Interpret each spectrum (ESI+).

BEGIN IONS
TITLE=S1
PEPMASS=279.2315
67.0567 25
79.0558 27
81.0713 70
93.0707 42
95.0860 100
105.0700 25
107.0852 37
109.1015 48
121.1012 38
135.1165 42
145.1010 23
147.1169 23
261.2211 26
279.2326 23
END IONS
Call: Probably FA 18:3, C18H30O2, as [M+H]+. (p = 0.81). Observed at 5.9 min.
Peak assignments: 93.0707: C7H9+ loss of C11H22O2; 95.0860: C7H11+ loss of C11H20O2; 105.0700: C8H9+ loss of C10H22O2; 107.0852: C8H11+ loss of C10H20O2; 109.1015: C8H13+ loss of C10H18O2; 121.1012: C9H13+ loss of C9H18O2; 135.1165: C10H15+ loss of C8H16O2; 145.1010: C11H13+ loss of C7H18O2; 147.1169: C11H15+ loss of C7H16O2; 261.2211: C18H29O+ loss of H2O; 279.2326: precursor

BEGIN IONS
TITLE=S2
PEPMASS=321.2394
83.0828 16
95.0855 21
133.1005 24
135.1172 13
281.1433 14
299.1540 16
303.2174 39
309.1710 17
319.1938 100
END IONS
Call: Ion formula C18H34NaO3+; adduct and structure open. This ion alone may not settle the call. Some main peaks are unassigned, so the spectrum may be mixed. Observed at 7.0 min.

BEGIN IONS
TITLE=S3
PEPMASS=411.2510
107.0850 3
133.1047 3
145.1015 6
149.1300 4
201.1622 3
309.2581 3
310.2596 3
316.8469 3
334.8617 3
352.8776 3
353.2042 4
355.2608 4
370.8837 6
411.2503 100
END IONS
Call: Ion formula C24H36NaO4+; adduct and structure open. This scan alone may not settle the call. Observed at 6.1 min.

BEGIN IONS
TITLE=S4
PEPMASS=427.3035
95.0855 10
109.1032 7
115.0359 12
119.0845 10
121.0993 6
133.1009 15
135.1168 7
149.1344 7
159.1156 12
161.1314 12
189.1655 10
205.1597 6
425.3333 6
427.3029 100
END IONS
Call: Fragments with one fitting formula: 135.1168 C10H15+, 133.1009 C10H13+, 95.0855 C7H11+. Observed at 6.9 min.

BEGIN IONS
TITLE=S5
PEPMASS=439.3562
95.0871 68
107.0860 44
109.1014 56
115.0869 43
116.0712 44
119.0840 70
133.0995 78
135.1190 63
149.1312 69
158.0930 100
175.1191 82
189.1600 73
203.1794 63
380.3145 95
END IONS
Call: Fragments with one fitting formula: 115.0869 C5H11N2O+, 109.1014 C8H13+, 107.0860 C8H11+. Observed at 6.7 min.

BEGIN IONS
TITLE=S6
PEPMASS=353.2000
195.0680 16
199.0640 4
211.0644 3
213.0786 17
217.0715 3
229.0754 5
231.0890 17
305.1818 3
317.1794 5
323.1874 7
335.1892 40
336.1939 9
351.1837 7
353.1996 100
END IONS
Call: Neutral losses: H2O to 335.1892, 2 H2O to 317.1794. Observed at 6.0 min.

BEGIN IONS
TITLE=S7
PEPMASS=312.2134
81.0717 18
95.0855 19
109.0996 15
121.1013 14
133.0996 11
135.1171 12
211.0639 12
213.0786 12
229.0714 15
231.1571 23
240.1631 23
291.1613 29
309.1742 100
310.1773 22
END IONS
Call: Fragments with one fitting formula: 95.0855 C7H11+. Observed at 7.6 min.

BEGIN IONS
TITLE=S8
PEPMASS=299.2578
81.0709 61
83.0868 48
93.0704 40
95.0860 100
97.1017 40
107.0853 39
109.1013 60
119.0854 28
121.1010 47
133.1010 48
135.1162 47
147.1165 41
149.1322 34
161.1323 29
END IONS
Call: C18H35O3+; most likely C18H34O3 as [M+H]+. No structure assigned. (p = 0.79). Observed at 7.0 min.
Structure candidates for C18H34O3 [M+H]+, most likely first: FA 18:1+1O, CCCCCCCCC1OC1CCCCCCCC(=O)O 0.30; 10-Oxooctadecanoic acid, CCCCCCCCC(=O)CCCCCCCCC(=O)O 0.05; 12-Oxooctadecanoic acid, CCCCCCC(=O)CCCCCCCCCCC(=O)O 0.04; something else 0.61
Peak assignments: 93.0704: C7H9+; 95.0860: C7H11+; 97.1017: C7H13+; 107.0853: C8H11+ loss of C10H24O3; 109.1013: C8H13+ loss of C10H22O3; 119.0854: C9H11+ loss of C9H24O3; 121.1010: C9H13+ loss of C9H22O3; 133.1010: C10H13+ loss of C8H22O3; 135.1162: C10H15+ loss of C8H20O3; 147.1165: C11H15+ loss of C7H20O3; 149.1322: C11H17+ loss of C7H18O3; 161.1323: C12H17+ loss of C6H18O3

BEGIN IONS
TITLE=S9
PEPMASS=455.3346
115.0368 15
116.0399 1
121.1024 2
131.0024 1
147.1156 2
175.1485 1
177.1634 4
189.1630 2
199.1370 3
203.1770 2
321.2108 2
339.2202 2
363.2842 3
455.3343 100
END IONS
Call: C24H48NaO6+; most likely C24H48O6 as [M+Na]+. No structure assigned. This scan alone may not settle the call. (p = 0.90). Observed at 7.5 min.
Peak assignments: 115.0368: C3H8NaO3+; 175.1485: C13H19+; 177.1634: C13H21+; 189.1630: C14H21+; 455.3343: precursor

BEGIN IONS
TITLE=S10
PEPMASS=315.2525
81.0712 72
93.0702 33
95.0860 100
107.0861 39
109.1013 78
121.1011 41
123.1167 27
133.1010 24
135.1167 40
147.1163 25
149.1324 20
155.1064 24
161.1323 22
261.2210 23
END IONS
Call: C18H35O4+; most likely C18H34O4 as [M+H]+. No structure assigned. (p = 0.90). Observed at 5.9 min.
Structure candidates for C18H34O4 [M+H]+, most likely first: 18-hydroxy-(9,10)-epoxy-octadecanoate, O=C(O)CCCCCCCC1OC1CCCCCCCCO 0.11; something else 0.89
Peak assignments: 93.0702: C7H9+; 95.0860: C7H11+; 107.0861: C8H11+; 109.1013: C8H13+; 121.1011: C9H13+ loss of C9H22O4; 123.1167: C9H15+ loss of C9H20O4; 133.1010: C10H13+ loss of C8H22O4; 135.1167: C10H15+ loss of C8H20O4; 147.1163: C11H15+ loss of C7H20O4; 149.1324: C11H17+ loss of C7H18O4; 155.1064: C9H15O2+ loss of C9H20O2; 161.1323: C12H17+ loss of C6H18O4; 261.2210: C18H29O+ loss of 3 H2O

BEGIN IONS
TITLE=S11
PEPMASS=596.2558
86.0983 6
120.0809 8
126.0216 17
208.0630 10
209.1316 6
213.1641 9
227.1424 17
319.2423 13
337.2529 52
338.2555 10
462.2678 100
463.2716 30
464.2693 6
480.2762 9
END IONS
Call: [M+H]+ of C26H45NO10S2; a weak lead is 3-Sulfocholyltaurine, CC(CCC(=O)NCCS(=O)(=O)O)C1CCC2C3C(O)CC4CC(OS(=O)(=O)O)CCC4(C)C3CC(O)C12C or something close to it. Likely class: Steroids and steroid derivatives. (p = 0.52). Observed at 4.7 min.
Structure candidates for C26H45NO10S2 [M+H]+, most likely first: 3-Sulfocholyltaurine, CC(CCC(=O)NCCS(=O)(=O)O)C1CCC2C3C(O)CC4CC(OS(=O)(=O)O)CCC4(C)C3CC(O)C12C 0.40; CC(CCC(=O)NCCS(=O)(=O)O)C1CCC2C3C(OS(=O)(=O)O)CC4CC(O)CCC4(C)C3CC(O)C12C 0.13; CC(CCC(=O)NCCS(=O)(=O)O)C1CCC2C3C(OS(=O)(=O)O)C(O)C4CC(O)CCC4(C)C3CCC12C 0.06; something else 0.41
Peak assignments: 126.0216: C2H8NO3S+; 208.0630: C7H14NO4S+; 209.1316: C16H17+; 213.1641: C16H21+; 227.1424: C16H19O+; 319.2423: C24H31+; 337.2529: C24H33O+; 462.2678: C22H40NO9+ loss of C4H6OS2

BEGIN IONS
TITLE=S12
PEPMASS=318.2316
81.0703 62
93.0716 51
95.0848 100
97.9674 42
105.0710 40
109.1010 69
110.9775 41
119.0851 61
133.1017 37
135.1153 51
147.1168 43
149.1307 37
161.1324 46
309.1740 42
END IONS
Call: Fragments with one fitting formula: 109.1010 C8H13+, 95.0848 C7H11+, 81.0703 C6H9+. Observed at 7.0 min.

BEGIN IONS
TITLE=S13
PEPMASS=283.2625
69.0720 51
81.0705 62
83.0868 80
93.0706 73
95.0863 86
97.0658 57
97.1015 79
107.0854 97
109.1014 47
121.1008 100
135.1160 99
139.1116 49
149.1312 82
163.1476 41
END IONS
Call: C18H35O2+; most likely C18H34O2 as [M+H]+. No structure assigned. Likely class: Fatty Acyls. (p = 0.86). Observed at 7.4 min.
Peak assignments: 81.0705: C6H9+; 93.0706: C7H9+ loss of C11H26O2; 95.0863: C7H11+ loss of C11H24O2; 97.1015: C7H13+ loss of C11H22O2; 107.0854: C8H11+ loss of C10H24O2; 109.1014: C8H13+ loss of C10H22O2; 121.1008: C9H13+ loss of C9H22O2; 135.1160: C10H15+ loss of C8H20O2; 139.1116: C9H15O+ loss of C9H20O

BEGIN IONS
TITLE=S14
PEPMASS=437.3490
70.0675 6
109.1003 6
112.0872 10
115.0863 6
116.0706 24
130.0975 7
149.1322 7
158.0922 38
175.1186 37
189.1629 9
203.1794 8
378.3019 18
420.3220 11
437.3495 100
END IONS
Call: Probably FA 18:2 amide of arginine, C24H44N4O3, as [M+H]+. (p = 0.77). Observed at 6.4 min.
Peak assignments: 109.1003: C8H13+; 112.0872: C5H10N3+; 115.0863: C5H11N2O+; 116.0706: C5H10NO2+; 130.0975: C5H12N3O+; 149.1322: C11H17+; 158.0922: C6H12N3O2+; 175.1186: C6H15N4O2+; 189.1629: C14H21+; 203.1794: C15H23+; 420.3220: C24H42N3O3+ loss of NH3; 437.3495: precursor

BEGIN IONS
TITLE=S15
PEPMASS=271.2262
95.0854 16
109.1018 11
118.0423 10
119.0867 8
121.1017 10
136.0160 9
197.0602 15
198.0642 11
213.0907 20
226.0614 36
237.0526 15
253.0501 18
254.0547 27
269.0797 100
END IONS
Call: Ion formula C16H31O3+; adduct and structure open. This ion alone may not settle the call. Some main peaks are unassigned, so the spectrum may be mixed. Observed at 5.2 min.

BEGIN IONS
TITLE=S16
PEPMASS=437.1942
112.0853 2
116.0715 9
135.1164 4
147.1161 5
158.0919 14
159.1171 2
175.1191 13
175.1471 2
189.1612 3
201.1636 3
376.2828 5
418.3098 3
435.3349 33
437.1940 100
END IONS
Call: Fragments with one fitting formula: 159.1171 C12H15+, 158.0919 C6H12N3O2+, 147.1161 C11H15+, 135.1164 C10H15+. Observed at 6.1 min.

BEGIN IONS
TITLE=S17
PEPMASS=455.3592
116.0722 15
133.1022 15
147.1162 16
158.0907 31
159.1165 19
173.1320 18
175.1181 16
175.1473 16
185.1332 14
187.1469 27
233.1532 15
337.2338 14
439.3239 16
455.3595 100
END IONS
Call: C24H47N4O4+; most likely C24H46N4O4 as [M+H]+. No structure assigned. Likely class: Carboxylic acids and derivatives. (p = 0.82). Observed at 5.5 min.
Structure candidates for C24H46N4O4 [M+H]+, most likely first: CCCCCCCCCC(=O)CCCCCCCC(=O)NC(CCCNC(=N)N)C(=O)O (in silico) 0.06; CCCCCCCCC(=O)CCCCCCCCC(=O)NC(CCCNC(=N)N)C(=O)O (in silico) 0.04; CCCCCCCC(=O)CCCCCCCCCC(=O)NC(CCCNC(=N)N)C(=O)O (in silico) 0.03; something else 0.87
Peak assignments: 147.1162: C11H15+; 159.1165: C12H15+; 173.1320: C13H17+; 175.1181: C6H15N4O2+; 175.1473: C13H19+; 185.1332: C14H17+; 187.1469: C14H19+; 233.1532: C15H21O2+; 455.3595: precursor

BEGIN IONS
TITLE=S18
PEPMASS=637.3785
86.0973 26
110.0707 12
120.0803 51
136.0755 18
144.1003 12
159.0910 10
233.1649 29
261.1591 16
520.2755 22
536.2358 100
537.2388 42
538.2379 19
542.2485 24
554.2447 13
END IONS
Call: Fragments with one fitting formula: 159.0910 C10H11N2+, 136.0755 C8H10NO+, 110.0707 C5H8N3+. Observed at 4.8 min.

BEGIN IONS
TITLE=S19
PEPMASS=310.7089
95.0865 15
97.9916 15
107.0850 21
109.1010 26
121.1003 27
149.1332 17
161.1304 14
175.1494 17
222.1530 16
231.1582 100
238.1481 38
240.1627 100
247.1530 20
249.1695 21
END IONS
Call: Fragments with one fitting formula: 109.1010 C8H13+, 107.0850 C8H11+. Observed at 7.6 min.

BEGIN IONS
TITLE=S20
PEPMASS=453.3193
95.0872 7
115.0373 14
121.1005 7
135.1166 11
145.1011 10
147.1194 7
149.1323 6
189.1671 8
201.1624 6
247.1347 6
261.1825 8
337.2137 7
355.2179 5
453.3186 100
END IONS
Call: C24H46NaO6+; most likely C24H46O6 as [M+Na]+. No structure assigned. This scan alone may not settle the call. (p = 0.86). Observed at 7.3 min.
Peak assignments: 115.0373: C3H8NaO3+; 121.1005: C9H13+; 135.1166: C10H15+; 145.1011: C11H13+; 149.1323: C11H17+; 261.1825: C15H26NaO2+ loss of C9H20O4; 453.3186: precursor

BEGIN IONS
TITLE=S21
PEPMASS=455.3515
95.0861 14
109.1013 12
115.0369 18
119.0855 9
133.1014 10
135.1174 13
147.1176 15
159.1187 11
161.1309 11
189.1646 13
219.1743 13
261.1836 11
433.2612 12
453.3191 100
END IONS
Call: Ion formula C30H47O3+; adduct and structure open. This scan alone may not settle the call. Some main peaks are unassigned, so the spectrum may be mixed. Observed at 7.2 min.

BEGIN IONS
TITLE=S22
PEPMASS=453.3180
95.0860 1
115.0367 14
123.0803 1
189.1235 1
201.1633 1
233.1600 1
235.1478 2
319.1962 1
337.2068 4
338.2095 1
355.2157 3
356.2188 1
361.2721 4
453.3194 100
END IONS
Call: Ion formula probably C26H45O6+. This scan alone may not settle the call. Observed at 7.1 min.

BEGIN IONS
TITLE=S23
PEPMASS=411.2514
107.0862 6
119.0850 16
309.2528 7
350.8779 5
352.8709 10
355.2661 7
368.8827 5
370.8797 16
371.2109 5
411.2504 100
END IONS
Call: Ion formula probably C24H36NaO4+. This scan alone may not settle the call. Observed at 6.1 min.

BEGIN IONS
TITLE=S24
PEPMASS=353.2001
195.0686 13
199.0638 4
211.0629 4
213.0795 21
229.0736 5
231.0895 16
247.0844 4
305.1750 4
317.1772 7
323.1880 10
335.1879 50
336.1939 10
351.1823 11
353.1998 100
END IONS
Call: Probably not a sample metabolite as such: calcium adduct ion, CaC18H33O4+. (p = 0.55). Observed at 5.9 min.

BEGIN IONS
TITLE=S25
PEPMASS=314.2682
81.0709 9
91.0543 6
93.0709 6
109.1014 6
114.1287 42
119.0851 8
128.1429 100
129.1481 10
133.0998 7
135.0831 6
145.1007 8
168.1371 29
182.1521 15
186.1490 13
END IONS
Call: Ion formula C18H36NO3+; adduct and structure open. This scan alone may not settle the call. (p = 0.97). Observed at 5.1 min.
Peak assignments: 91.0543: C7H7+; 109.1014: C8H13+; 119.0851: C9H11+ loss of C9H25NO3; 128.1429: C8H18N+ loss of C10H18O3; 145.1007: C11H13+ loss of C7H23NO3; 168.1371: C10H18NO+ loss of C8H18O2; 186.1490: C10H20NO2+ loss of C8H16O

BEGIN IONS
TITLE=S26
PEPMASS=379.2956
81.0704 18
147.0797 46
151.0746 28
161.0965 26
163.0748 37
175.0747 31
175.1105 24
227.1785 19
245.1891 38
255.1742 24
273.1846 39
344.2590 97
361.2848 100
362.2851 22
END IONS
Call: C22H39N2O3+; most likely C22H38N2O3 as [M+H]+. No structure assigned. (p = 0.77). Observed at 5.2 min.
Peak assignments: 81.0704: C6H9+; 147.0797: C10H11O+; 151.0746: C9H11O2+; 161.0965: C11H13O+; 163.0748: C10H11O2+; 175.0747: C11H11O2+; 245.1891: C17H25O+ loss of C5H14N2O2; 344.2590: C22H34NO2+ loss of H2O + NH3; 361.2848: C22H37N2O2+ loss of H2O

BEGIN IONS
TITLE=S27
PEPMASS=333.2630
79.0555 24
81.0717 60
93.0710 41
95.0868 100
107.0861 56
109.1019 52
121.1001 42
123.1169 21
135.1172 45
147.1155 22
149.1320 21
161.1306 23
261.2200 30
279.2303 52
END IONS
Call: C18H37O5+; most likely C18H36O5 as [M+H]+. No structure assigned. Likely class: Fatty Acyls. (p = 0.97). Observed at 5.0 min.
Peak assignments: 107.0861: C8H11+; 109.1019: C8H13+; 121.1001: C9H13+; 123.1169: C9H15+; 135.1172: C10H15+ loss of C8H22O5; 149.1320: C11H17+ loss of C7H20O5; 261.2200: C18H29O+ loss of H8O4; 279.2303: C18H31O2+ loss of 3 H2O

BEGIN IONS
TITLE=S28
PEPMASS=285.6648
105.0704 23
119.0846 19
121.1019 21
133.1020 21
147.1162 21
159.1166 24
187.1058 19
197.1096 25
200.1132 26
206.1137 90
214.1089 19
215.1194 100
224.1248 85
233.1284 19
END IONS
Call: Unknown. Observed at 5.3 min.

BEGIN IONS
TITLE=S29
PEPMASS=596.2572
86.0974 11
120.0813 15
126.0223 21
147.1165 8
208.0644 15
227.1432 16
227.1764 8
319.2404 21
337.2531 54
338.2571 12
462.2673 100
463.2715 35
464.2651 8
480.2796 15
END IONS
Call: [M+H]+ of C26H45NO10S2; a weak lead is 3-Sulfocholyltaurine, CC(CCC(=O)NCCS(=O)(=O)O)C1CCC2C3C(O)CC4CC(OS(=O)(=O)O)CCC4(C)C3CC(O)C12C or something close to it. Likely class: Steroids and steroid derivatives. (p = 0.52). Observed at 4.7 min.
Structure candidates for C26H45NO10S2 [M+H]+, most likely first: 3-Sulfocholyltaurine, CC(CCC(=O)NCCS(=O)(=O)O)C1CCC2C3C(O)CC4CC(OS(=O)(=O)O)CCC4(C)C3CC(O)C12C 0.40; CC(CCC(=O)NCCS(=O)(=O)O)C1CCC2C3C(OS(=O)(=O)O)CC4CC(O)CCC4(C)C3CC(O)C12C 0.13; CC(CCC(=O)NCCS(=O)(=O)O)C1CCC2C3C(OS(=O)(=O)O)C(O)C4CC(O)CCC4(C)C3CCC12C 0.06; something else 0.41
Peak assignments: 126.0223: C2H8NO3S+; 147.1165: C11H15+; 208.0644: C7H14NO4S+; 227.1432: C16H19O+; 319.2404: C24H31+; 337.2531: C24H33O+; 462.2673: C22H40NO9+ loss of C4H6OS2

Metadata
Species: Mus musculus
Acquired on: maXis
Preparation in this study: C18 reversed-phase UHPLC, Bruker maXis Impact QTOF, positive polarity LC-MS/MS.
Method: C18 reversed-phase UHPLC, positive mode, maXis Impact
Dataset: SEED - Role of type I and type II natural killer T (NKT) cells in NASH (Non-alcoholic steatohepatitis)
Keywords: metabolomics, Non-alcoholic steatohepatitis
